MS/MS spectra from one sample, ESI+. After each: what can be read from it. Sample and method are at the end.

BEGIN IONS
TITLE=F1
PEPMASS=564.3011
95.0853 79 C7H11+
104.1051 122 C5H14NO+
105.0699 126 C8H9+
144.1190 87
146.9812 999 C2H5NaO4P+
147.9883 86
149.1021 75
159.1114 85
160.1197 83
184.0728 126
197.1541 75 C12H21O2+
240.0952 78
316.9709 79
341.1876 97
359.2578 352
360.2651 145
381.2420 545
382.2392 154
383.2457 85
505.2332 905 C25H39NaO7P+ (loss of C3H9N)
506.2361 434
564.3022 107 precursor
END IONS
Probably LPC 20:5, C28H48NO7P, as [M+Na]+. tR 5.8 min.

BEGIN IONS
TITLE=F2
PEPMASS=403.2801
107.0868 70 C8H11+
107.9700 47
110.9453 48
117.0430 61
119.0908 80
167.0323 51
171.1417 52
179.1426 69
180.1482 53
191.1342 47
195.0666 52
289.2832 50
321.2263 52
332.2586 55
346.2941 55
363.2909 268
363.8088 48
364.2868 148
385.2709 999 C23H38NaO3+ (loss of H2O)
386.2701 154
387.2680 78
403.2846 195 precursor
END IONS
Ion formula probably C23H40NaO4+. A better scan would help confirm this. tR 8.1 min.

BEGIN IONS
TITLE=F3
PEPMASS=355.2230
91.0527 520 C7H7+
105.0683 744 C8H9+
107.0867 335
122.0931 870
132.0806 471
133.0996 524 C10H13+
134.0967 985
136.1119 304
145.1024 999
146.1005 342
148.1105 328 C10H14N+
157.0994 374 C12H13+ (loss of C10H15FN2O)
159.1157 598 C12H15+ (loss of C10H13FN2O)
160.1167 471
161.0976 349 C11H13O+ (loss of C11H15FN2)
169.0999 370 C13H13+ (loss of C9H15FN2O)
176.1387 503
178.1580 395
183.1172 531
215.1713 503
260.1763 346
324.2314 339
END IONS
C22H28FN2O+; most likely C22H27FN2O as [M+H]+. No structure assigned. A better scan would help confirm this. tR 7.1 min.
Structure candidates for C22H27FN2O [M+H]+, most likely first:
- CCC(=O)N(c1ccc(F)cc1)C1CCN(CCc2ccccc2)CC1, p=0.34
- CCC(=O)N(c1ccccc1F)C1CCN(CCc2ccccc2)CC1, p=0.03
- none of these, p=0.63

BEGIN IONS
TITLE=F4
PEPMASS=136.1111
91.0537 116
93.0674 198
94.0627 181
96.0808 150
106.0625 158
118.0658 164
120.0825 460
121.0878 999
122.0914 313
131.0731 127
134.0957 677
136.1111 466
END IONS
Ion formula C9H14N+; adduct and structure open. tR 7.4 min.

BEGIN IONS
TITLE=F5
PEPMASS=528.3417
104.1111 140
106.0635 999 C7H8N+
124.0755 822 C7H10NO+
124.9967 132
164.1129 119
173.1285 127
181.0262 233
184.0689 121
204.0424 492
205.0443 119
239.1133 117
251.0985 130
260.0704 231
316.0606 149
341.3051 117 C21H41O3+ (loss of C7H10NO3P)
352.2333 142
370.1789 177 C18H29NO5P+ (loss of C10H22O)
370.2287 127
393.2212 117
467.8037 147
525.3245 114
528.3436 524 precursor
END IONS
Ion formula probably C28H51NO6P+. A better scan would help confirm this. tR 7.1 min.
Structure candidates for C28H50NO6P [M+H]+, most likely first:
- CCCCCCCCCCCCCCCCCC1OCC(COP(=O)([O-])OCC[n+]2ccccc2)O1, p=0.28
- none of these, p=0.72

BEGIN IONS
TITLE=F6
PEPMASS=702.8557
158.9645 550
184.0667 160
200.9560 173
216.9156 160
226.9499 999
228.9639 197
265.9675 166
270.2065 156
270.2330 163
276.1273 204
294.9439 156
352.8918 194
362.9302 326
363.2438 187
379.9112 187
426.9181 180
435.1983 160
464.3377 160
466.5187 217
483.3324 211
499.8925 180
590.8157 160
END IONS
Reads as salt cluster ion (C7H14O21P2Na9+). A better scan would help confirm this. tR 9.6 min.

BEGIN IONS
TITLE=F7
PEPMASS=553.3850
148.0471 71
158.9591 77
175.9845 81
193.0487 71
217.0418 77
268.2900 82
269.1115 89 C15H18NaO3+
273.1789 100
283.0154 93
283.2699 81
313.1795 999
314.1888 114
315.1790 137
317.0529 74
351.9542 77
375.1012 74
382.9352 84
517.8448 87
550.6187 79
551.3672 82
551.6053 79
553.3870 171 precursor
END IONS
Tentatively vitamin e succinate, Cc1c(C)c2c(c(C)c1OC(=O)CCC(=O)O)CCC(C)(CCCC(C)CCCC(C)CCCC(C)C)O2 or a related isomer (C33H54O5, [M+Na]+). tR 10.3 min.
Structure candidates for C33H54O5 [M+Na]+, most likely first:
- vitamin e succinate, Cc1c(C)c2c(c(C)c1OC(=O)CCC(=O)O)CCC(C)(CCCC(C)CCCC(C)CCCC(C)C)O2, p=0.57
- none of these, p=0.43

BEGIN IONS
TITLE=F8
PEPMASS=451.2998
163.1099 183
204.1080 163
213.9735 163
217.1203 189
250.1721 183
251.1595 160 C13H24NaO3+
253.1493 186
264.1977 168
269.1374 222
332.1959 497
333.2042 201 C18H30NaO4+ (loss of C6H14O2)
334.2022 160
354.6577 165
357.2016 183
385.1922 213
400.2581 390
402.2771 165
415.2788 925
419.2786 160 C23H40NaO5+ (loss of CH4O)
433.2946 999 C24H42NaO5+ (loss of H2O)
434.3015 163
435.3015 313
END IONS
Ion formula probably C24H44NaO6+. A better scan would help confirm this. tR 7.2 min.

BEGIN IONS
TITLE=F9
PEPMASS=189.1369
91.0586 50
108.0672 49
108.9025 55
118.9670 47
119.0734 66
120.0788 45 C8H10N+ (loss of C4H7N)
120.9637 61
129.9681 21
132.1504 38
134.0951 999 C9H12N+ (loss of C3H5N)
134.1255 59
134.9681 18
135.1061 57
148.1142 148
149.1190 336
150.1196 61
151.1283 48
157.0745 54
159.0913 46 C10H11N2+ (loss of C2H6)
160.1103 68 C11H14N+ (loss of CH3N)
173.1065 67 C11H13N2+ (loss of CH4)
174.1115 57
END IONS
C12H17N2+; most likely C12H16N2 as [M+H]+. No structure assigned. tR 9.9 min.

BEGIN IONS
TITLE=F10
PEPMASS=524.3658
98.9856 101 H4O4P+
104.1068 574 C5H14NO+
106.0534 135
124.9958 120
171.1105 111
184.0735 999
202.0406 144
217.0766 107
240.1056 114
260.0578 105
267.2606 165
269.1020 109
296.8636 142
316.1460 103
341.3052 752 C21H41O3+ (loss of C5H14NO4P)
342.3077 174
386.8977 109
438.3005 118 C21H45NO6P+ (loss of C5H10O)
449.9429 109
480.2308 99
506.3555 178 C26H53NO6P+ (loss of H2O)
524.3633 290
END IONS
Ion formula probably C26H55NO7P+. tR 6.9 min.

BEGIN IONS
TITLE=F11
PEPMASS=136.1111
93.0561 99
94.0608 110
95.0749 166
104.0503 129
105.0596 90
106.0626 353
107.0662 75
108.0858 90
117.0516 147
120.0812 813 C8H10N+ (loss of CH4)
120.8434 125
121.0889 999
122.0936 116
123.0233 72
123.0940 138
134.0975 243
136.1109 589 precursor
END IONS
Ion formula probably C9H14N+. A better scan would help confirm this. tR 7.9 min.

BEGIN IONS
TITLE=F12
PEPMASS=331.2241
105.0687 999 C8H9+
107.0486 896 C7H7O+
108.0537 193
109.0649 187 C7H9O+
117.0697 497 C9H9+
118.0744 269
119.0842 996 C9H11+
128.0626 182
129.0722 258
131.0844 296 C10H11+
133.0622 307
133.0996 646 C10H13+ (loss of C11H18O3)
134.0749 233
144.0956 209
145.0599 204
147.0799 217 C10H11O+ (loss of C11H20O2)
161.0956 396 C11H13O+ (loss of C10H18O2)
162.0975 244
166.0794 195
171.0853 274
225.0715 223
246.2095 209
END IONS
Ion formula probably C21H31O3+. tR 7.3 min.

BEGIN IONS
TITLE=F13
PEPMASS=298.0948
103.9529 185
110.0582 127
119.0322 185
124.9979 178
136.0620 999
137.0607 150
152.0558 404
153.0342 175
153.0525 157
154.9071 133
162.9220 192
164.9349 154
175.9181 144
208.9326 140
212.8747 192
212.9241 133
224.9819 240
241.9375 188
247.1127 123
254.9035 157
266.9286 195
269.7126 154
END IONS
Ion formula probably C11H16N5O3S+. A better scan would help confirm this. Much of the strong signal is not assigned to this ion. tR 2.2 min.

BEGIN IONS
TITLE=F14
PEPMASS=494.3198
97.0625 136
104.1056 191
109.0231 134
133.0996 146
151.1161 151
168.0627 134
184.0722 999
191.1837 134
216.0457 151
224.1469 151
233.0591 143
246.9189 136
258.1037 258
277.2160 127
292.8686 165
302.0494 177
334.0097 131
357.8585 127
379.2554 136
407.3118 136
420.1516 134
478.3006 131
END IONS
A weak lead: LPC 16:1, C24H48NO7P, [M+H]+. tR 5.9 min.

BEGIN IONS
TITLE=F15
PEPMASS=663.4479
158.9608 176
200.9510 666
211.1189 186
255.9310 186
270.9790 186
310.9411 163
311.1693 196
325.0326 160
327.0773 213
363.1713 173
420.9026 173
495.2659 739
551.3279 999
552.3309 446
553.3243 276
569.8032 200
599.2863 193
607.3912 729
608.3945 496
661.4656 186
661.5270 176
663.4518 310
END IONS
Ion formula probably C42H64O4P+. Much of the strong signal is not assigned to this ion. tR 11.9 min.

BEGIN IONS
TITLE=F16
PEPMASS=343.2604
93.0809 235
105.0688 902 C8H9+
107.0856 228 C8H11+
111.0774 402
117.0708 892 C9H9+
118.0766 355
119.0854 932 C9H11+
121.0995 295 C9H13+
131.0853 513 C10H11+
133.1008 999 C10H13+
141.0677 261
145.0997 587 C11H13+ (loss of C12H22O2)
146.1040 322
147.1157 711 C11H15+ (loss of C12H20O2)
149.0937 379
157.1030 271 C12H13+ (loss of C11H22O2)
159.1162 607 C12H15+ (loss of C11H20O2)
161.1279 305
169.1053 238
171.1211 419
173.1332 362 C13H17+ (loss of C10H18O2)
185.1329 392 C14H17+ (loss of C9H18O2)
END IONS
Ion formula probably C23H35O2+. tR 7.6 min.

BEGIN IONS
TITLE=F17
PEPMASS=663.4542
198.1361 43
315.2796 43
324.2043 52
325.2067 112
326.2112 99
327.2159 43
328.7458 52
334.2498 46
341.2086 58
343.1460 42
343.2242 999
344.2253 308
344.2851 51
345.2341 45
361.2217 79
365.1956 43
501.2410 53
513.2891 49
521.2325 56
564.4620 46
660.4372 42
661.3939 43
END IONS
Ion formula probably C40H64NaO6+. tR 6.7 min.

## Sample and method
Organism or sample type: Acropora yongei
Instrument: maXis
Preparation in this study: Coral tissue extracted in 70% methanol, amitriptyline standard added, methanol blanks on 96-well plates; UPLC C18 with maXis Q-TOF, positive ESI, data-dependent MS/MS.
Method: C18 UPLC, positive ESI, maXis Q-TOF
Material: coral tissue extract
Extract: 70% methanol
Title: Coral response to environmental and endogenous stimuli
